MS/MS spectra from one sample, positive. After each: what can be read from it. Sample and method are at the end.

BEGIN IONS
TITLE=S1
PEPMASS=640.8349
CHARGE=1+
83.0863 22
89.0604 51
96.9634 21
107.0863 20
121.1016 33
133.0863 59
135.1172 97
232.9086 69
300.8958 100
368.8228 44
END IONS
By mass alone: 133.0863 C6H13O3+, 107.0863 C8H11+, 89.0604 C4H9O2+, 83.0863 C6H11+. Possible markers: 133.0863 (polyethylene glycol unit), 89.0604 (polyethylene glycol unit). The spectrum may be mixed. Retention 32.9 min. Energy setting: 27.5.

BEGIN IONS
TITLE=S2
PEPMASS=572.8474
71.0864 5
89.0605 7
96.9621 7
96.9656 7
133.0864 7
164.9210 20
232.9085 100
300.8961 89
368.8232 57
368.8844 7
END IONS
Likely inorganic or metal-containing ion. (p = 0.80). Retention 32.9 min. Energy setting: 27.5.

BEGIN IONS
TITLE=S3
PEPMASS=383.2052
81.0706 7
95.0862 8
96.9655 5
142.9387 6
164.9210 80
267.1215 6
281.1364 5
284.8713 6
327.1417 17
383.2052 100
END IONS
Ion formula C18H32NaO7+; adduct and structure open. Retention 32.9 min. Energy setting: 27.5.

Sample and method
Species: Homo sapiens
Mass spectrometer: Thermo Q Exactive Orbitrap
Study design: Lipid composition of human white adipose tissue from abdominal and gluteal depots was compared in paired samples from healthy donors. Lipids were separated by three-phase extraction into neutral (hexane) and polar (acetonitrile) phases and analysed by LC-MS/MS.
Material: adipose tissue
Extract: hexane phase (neutral lipids)
Clinical group: healthy
This injection: chromatography: Reversed phase; Thermo Accucore C18 (150 x 2.1mm,2.6um); sample source: Abdominal WAT
Data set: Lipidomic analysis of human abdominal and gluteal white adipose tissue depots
